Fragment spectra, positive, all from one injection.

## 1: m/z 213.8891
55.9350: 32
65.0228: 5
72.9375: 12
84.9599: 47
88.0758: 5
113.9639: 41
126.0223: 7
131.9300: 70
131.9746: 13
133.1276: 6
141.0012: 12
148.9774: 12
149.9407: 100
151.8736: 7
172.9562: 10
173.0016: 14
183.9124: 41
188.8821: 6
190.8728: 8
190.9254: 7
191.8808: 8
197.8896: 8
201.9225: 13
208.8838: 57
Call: Reads as inorganic or metal-containing ion. Observed at 14.5 min.

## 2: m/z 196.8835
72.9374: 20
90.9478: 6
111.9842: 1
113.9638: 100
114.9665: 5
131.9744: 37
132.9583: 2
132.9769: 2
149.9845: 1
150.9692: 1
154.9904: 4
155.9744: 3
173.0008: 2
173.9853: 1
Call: Reads as inorganic or metal-containing ion. Observed at 14.5 min.

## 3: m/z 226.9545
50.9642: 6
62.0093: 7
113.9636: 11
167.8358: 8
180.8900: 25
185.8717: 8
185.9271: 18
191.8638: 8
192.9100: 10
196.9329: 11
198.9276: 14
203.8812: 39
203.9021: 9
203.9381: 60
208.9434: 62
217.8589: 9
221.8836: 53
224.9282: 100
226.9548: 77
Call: Reads as inorganic or metal-containing ion. Observed at 14.5 min.

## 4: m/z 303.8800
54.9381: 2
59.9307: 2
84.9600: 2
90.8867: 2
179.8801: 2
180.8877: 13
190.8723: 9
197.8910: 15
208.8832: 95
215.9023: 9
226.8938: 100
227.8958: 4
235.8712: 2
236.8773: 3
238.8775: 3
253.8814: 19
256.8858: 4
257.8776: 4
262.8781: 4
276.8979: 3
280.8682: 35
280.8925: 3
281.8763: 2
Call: Reads as inorganic or metal-containing ion. Observed at 14.5 min.

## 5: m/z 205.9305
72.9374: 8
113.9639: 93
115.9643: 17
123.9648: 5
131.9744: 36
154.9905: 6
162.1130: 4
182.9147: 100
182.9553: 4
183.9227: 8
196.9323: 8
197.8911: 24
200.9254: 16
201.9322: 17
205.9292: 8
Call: Reads as inorganic or metal-containing ion. Observed at 14.5 min.

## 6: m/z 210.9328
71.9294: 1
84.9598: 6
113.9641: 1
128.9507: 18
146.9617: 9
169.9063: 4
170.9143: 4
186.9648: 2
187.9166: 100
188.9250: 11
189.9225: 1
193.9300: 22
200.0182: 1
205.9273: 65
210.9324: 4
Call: Reads as inorganic or metal-containing ion. Observed at 14.5 min.

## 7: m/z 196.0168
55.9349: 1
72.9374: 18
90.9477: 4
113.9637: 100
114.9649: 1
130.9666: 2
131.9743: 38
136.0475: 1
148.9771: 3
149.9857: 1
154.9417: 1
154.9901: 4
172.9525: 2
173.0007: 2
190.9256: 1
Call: Reads as inorganic or metal-containing ion. Observed at 14.5 min.

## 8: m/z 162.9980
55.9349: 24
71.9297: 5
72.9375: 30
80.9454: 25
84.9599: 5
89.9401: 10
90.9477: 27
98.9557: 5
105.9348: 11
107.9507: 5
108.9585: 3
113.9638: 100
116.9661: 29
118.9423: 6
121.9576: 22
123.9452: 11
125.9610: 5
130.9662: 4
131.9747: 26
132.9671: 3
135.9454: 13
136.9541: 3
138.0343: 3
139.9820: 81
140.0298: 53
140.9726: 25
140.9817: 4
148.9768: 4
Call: Reads as inorganic or metal-containing ion. Observed at 14.6 min.

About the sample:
Instrument: Q Exactive
Run type: blank
Title: ABX 3D Mouse Plates 22-28
Keywords: 3DMouse
